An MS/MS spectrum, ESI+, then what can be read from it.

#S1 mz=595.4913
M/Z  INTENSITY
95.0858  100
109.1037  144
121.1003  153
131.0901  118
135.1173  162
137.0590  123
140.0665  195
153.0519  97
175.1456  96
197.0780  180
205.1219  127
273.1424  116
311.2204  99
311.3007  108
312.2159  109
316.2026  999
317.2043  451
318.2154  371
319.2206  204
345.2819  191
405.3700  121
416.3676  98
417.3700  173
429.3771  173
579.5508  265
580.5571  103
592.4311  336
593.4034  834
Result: By mass alone: 135.1173 C10H15+, 121.1003 C9H13+, 95.0858 C7H11+. tR 9.5 min.

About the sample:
Sample origin: Homo sapiens
Acquired on: maXis
Preparation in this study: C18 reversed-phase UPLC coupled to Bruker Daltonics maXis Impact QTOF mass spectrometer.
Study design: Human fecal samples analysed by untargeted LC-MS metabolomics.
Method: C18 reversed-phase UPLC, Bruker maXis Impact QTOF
Material: feces
Dataset: ONR - Human- QTOF
Repository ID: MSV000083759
